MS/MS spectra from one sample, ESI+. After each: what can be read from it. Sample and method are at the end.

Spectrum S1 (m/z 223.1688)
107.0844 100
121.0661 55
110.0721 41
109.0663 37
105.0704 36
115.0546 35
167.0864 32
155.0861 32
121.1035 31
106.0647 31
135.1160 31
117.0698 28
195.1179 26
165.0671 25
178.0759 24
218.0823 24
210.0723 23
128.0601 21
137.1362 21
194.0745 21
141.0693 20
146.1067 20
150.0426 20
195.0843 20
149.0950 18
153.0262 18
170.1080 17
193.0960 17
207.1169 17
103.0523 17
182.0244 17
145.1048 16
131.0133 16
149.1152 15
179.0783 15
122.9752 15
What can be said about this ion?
Tentative composition C14H23O2+. Some main peaks are unassigned, so the spectrum may be mixed. Retention time: 6.3 min. CE 15.

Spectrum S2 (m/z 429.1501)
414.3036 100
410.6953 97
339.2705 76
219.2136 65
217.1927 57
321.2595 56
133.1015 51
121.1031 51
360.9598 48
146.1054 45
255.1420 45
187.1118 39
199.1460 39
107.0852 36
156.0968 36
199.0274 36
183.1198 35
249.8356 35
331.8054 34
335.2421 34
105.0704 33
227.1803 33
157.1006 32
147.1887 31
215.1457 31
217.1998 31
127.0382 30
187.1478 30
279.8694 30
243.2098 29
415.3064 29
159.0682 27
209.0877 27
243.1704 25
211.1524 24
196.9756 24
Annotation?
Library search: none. No confident formula. By mass alone: 133.1015 C10H13+, 105.0704 C8H9+. Retention time: 7.6 min. CE 15.

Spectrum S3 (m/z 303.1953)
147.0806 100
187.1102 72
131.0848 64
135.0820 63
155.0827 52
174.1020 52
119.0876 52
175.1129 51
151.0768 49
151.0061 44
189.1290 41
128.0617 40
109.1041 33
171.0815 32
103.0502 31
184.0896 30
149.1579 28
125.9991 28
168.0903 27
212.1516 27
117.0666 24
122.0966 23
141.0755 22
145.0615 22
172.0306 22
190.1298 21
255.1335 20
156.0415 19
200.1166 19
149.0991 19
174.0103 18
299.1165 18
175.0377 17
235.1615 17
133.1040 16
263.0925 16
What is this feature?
Tentative composition C19H27O3+. Some main peaks are unassigned, so the spectrum may be mixed. Retention time: 7.7 min. CE 15.

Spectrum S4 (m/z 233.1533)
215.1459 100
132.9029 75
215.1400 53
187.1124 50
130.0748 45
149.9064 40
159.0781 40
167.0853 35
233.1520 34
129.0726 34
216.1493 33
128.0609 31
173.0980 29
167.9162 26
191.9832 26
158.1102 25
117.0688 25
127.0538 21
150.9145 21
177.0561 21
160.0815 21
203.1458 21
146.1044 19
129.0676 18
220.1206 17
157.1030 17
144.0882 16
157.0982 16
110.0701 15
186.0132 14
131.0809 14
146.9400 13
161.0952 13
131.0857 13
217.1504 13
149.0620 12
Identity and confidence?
Tentative composition C15H21O2+. A better scan would help confirm this. Some main peaks are unassigned, so the spectrum may be mixed. Retention time: 4.6 min. CE 15.

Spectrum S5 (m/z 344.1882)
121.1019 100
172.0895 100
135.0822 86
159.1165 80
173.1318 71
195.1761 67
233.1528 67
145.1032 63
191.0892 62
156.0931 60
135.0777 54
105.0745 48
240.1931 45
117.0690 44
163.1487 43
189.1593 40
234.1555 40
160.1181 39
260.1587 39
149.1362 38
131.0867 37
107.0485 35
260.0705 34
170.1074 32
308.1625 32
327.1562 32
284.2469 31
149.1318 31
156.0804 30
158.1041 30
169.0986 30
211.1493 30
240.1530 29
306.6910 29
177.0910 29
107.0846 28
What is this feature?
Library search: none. No confident formula. By mass alone: 163.1487 C12H19+, 131.0867 C10H11+, 121.1019 C9H13+. Retention time: 7.2 min. CE 15.

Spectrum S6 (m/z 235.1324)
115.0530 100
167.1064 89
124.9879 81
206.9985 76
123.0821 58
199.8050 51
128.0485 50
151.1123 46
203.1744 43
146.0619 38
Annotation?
Tentative composition C14H19O3+. Some main peaks are unassigned, so the spectrum may be mixed. The spectrum may be mixed. Retention time: 8.5 min. CE 15.

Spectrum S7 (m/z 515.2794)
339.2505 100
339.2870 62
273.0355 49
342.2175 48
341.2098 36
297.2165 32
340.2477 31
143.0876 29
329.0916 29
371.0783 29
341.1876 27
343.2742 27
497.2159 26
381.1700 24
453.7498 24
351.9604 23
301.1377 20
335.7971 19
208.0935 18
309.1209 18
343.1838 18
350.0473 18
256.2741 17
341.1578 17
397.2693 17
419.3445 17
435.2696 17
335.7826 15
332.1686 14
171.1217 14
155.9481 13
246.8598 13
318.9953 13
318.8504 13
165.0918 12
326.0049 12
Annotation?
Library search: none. No confident formula. Mass differences fit C6H8O6 to 339.2505. Retention time: 7.5 min. CE 15.

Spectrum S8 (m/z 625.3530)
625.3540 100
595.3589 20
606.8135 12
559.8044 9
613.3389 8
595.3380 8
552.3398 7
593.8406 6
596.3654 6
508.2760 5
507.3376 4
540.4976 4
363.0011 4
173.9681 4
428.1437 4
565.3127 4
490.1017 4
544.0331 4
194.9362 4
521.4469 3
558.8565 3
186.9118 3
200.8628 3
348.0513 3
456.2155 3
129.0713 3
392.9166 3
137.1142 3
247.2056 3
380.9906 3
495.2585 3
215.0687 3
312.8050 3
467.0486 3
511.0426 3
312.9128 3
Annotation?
Likely multiply charged ion. Another ion of the same compound would help confirm this. Retention time: 9.0 min. CE 15.

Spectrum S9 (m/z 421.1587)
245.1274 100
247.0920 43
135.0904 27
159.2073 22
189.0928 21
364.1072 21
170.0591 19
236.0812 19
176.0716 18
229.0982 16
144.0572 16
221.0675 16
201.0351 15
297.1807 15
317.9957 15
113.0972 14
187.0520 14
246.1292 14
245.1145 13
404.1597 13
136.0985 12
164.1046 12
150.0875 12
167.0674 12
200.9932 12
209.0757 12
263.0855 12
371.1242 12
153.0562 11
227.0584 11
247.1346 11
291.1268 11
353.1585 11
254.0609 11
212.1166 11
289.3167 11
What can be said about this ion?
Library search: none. Tentative formulas, best first: C20H25N2O8+ (91% of fragment height). Mass differences fit C6H8O6 to 245.1274. By mass alone: 113.0972 C7H13O+. Retention time: 4.1 min. CE 15.

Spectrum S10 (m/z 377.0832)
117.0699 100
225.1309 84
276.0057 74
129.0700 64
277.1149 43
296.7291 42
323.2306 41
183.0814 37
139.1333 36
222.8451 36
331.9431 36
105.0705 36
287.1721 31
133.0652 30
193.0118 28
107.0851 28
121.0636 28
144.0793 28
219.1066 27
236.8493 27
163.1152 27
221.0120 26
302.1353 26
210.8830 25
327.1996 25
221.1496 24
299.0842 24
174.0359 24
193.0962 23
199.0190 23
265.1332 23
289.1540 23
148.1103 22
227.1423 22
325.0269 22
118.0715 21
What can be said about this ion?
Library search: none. No confident formula. By mass alone: 129.0700 C10H9+, 117.0699 C9H9+, 105.0705 C8H9+. Retention time: 4.1 min. CE 15.

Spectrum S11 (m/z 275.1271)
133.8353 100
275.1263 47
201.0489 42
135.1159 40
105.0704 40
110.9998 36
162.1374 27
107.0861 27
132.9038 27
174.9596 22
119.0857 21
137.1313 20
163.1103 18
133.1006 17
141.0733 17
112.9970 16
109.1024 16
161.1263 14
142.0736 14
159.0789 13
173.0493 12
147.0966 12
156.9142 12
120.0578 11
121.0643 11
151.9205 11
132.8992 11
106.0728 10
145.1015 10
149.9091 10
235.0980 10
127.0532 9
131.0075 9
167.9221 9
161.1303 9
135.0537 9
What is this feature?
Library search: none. No confident formula. By mass alone: 145.1015 C11H13+, 119.0857 C9H11+, 109.1024 C8H13+, 107.0861 C8H11+, 105.0704 C8H9+. Retention time: 7.0 min. CE 15.

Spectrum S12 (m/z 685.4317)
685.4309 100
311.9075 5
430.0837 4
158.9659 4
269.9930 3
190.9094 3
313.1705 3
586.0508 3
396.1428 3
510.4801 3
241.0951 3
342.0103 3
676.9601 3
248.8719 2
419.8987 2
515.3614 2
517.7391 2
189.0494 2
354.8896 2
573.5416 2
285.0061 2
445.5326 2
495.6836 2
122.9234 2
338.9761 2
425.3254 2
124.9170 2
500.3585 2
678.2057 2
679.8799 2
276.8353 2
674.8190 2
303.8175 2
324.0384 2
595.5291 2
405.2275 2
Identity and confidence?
The ion is C42H63NaO4P+. Another ion of the same compound would help confirm this. Retention time: 11.4 min. CE 15.

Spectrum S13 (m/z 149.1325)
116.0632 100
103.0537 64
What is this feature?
Tentative composition C11H17+. May be an in-source fragment. Some main peaks are unassigned, so the spectrum may be mixed. Retention time: 4.7 min. CE 15.

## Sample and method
MS platform: Waters SYNAPT G2-S
